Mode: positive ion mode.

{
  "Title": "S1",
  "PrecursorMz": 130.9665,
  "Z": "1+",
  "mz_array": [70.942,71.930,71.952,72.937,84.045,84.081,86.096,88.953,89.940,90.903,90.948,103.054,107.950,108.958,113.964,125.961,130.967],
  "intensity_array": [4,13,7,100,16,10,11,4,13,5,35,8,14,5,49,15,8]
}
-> Likely inorganic or metal-containing ion. RT 0.7 min.

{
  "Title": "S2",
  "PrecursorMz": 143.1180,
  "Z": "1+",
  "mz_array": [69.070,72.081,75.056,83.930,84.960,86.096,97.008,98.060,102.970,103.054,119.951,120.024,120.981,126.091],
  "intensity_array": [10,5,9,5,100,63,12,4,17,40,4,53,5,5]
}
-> Ion C7H15N2O+, likely [M+H]+ of C7H14N2O; structure open. Some main peaks are unassigned, so the spectrum may be mixed. RT 0.6 min.

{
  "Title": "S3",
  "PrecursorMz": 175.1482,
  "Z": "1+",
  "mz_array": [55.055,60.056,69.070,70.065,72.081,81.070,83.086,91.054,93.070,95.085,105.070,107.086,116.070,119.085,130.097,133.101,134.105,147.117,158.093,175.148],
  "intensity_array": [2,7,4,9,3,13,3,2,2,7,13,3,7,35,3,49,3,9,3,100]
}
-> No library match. No confident formula. Precursor loses C2H4 to 147.117, C3H6 to 133.101, C4H8 to 119.085. By mass alone: 147.117 C11H15+, 133.101 C10H13+, 119.085 C9H11+, 107.086 C8H11+, 105.070 C8H9+, 95.085 C7H11+, 83.086 C6H11+, 81.070 C6H9+, 69.070 C5H9+. RT 0.6 min.

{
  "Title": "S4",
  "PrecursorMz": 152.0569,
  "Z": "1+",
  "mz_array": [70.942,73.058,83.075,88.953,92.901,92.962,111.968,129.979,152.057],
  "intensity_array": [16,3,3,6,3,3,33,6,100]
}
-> Likely inorganic or metal-containing ion. RT 0.9 min.

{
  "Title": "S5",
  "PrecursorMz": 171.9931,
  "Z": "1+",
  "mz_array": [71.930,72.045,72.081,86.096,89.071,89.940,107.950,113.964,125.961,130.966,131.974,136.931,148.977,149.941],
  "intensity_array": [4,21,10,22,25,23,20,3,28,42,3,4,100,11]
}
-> Likely inorganic or metal-containing ion. RT 0.6 min.

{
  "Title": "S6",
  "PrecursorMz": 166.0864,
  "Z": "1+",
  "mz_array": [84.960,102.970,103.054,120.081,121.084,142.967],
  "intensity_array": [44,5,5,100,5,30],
  "ion": ["","","C8H7+","C8H10N+ phenylalanine immonium","",""]
}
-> [M+H]+ of C9H11NO2, probably Phenylalanine, NC(Cc1ccccc1)C(=O)O. Likely class: Carboxylic acids and derivatives. RT 0.7 min.
Ranked candidates for C9H11NO2 [M+H]+: Phenylalanine, NC(Cc1ccccc1)C(=O)O 0.86 | other 0.14

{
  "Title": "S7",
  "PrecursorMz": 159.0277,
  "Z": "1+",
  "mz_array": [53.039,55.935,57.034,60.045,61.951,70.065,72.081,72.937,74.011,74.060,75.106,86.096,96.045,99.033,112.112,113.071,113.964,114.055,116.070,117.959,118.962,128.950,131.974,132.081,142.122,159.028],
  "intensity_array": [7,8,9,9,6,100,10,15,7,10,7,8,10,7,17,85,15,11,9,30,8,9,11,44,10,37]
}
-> Ion formula C5H4N4NaO+; adduct and structure open. Another ion of the same compound would help confirm this. Some main peaks are unassigned, so the spectrum may be mixed. RT 0.6 min.

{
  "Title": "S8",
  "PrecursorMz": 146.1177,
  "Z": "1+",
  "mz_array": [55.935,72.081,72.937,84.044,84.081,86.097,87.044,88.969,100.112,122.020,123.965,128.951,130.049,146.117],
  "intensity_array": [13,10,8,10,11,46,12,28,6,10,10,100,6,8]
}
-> Ion formula C7H16NO2+; adduct and structure open. Some main peaks are unassigned, so the spectrum may be mixed. RT 0.8 min.

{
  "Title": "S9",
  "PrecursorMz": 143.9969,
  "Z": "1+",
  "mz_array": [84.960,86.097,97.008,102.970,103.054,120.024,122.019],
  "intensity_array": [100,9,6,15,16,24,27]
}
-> Likely inorganic or metal-containing ion. A better scan would help confirm this. RT 0.7 min.

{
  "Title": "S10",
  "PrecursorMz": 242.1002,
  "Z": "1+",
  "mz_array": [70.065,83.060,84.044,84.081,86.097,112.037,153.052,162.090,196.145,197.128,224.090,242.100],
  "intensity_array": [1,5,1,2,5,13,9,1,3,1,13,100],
  "ion": ["C4H8N+","","C4H6NO+","C5H10N+","C5H12N+","C3H7NNaO2+","C6H10NaO3+","","","","C9H15NNaO4+","precursor"]
}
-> [M+Na]+ of C9H17NO5, probably pantothenic acid, CC(C)(CO)C(O)C(=O)NCCC(=O)O. Likely class: Organooxygen compounds. RT 0.5 min.
Ranked candidates for C9H17NO5 [M+Na]+: pantothenic acid, CC(C)(CO)C(O)C(=O)NCCC(=O)O 0.88 | other 0.12

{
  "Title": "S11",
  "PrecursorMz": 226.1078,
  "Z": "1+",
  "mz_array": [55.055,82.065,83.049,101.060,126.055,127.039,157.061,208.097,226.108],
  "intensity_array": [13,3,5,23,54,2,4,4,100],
  "ion": ["C4H7+","C5H8N+","C5H7O+","C5H9O2+","C6H8NO2+","C6H7O3+","","C11H14NO3+","precursor"]
}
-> Best ion formula, uncertain: C11H16NO4+. RT 0.8 min.
Ranked candidates for C11H15NO4 [M+H]+: 5-(3-hydroxy-2-methyl-4-oxo-1-pyridinyl)pentanoic acid, Cc1c(O)c(=O)ccn1CCCCC(=O)O 0.35 | other 0.65

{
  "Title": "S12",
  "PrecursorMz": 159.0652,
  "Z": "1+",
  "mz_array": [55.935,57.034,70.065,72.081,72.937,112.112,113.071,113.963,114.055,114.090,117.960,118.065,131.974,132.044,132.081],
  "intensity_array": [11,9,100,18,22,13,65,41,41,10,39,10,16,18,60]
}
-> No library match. No confident formula. By mass alone: 114.055 C5H8NO2+, 113.071 C5H9N2O+, 57.034 C3H5O+. RT 0.6 min.

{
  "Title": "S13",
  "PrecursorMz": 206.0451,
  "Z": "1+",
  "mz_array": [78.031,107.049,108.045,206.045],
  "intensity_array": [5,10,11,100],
  "ion": ["","C7H7O+","C6H6NO+","precursor"]
}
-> Best ion formula, uncertain: C10H8NO4+. RT 0.6 min.

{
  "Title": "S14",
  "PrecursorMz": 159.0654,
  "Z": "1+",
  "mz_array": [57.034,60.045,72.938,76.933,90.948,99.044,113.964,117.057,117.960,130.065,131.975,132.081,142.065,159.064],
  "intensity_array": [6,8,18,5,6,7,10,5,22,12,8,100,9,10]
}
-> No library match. No confident formula. By mass alone: 99.044 C5H7O2+, 57.034 C3H5O+. RT 0.9 min.

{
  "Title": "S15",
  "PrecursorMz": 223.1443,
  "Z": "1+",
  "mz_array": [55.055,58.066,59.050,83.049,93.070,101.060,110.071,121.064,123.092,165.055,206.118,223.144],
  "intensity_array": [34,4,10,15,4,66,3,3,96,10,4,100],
  "ion": ["C4H7+","","C3H7O+","C5H7O+","","C5H9O2+","","","C7H11N2+","","","precursor"]
}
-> Best ion formula, uncertain: C12H19N2O2+. RT 0.5 min.

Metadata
Source: Rattus
Instrument: Q Exactive
Preparation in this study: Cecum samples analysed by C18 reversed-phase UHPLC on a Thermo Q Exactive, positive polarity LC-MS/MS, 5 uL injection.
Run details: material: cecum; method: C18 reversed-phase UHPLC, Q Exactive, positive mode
Data set: SEED - Rat Cecum
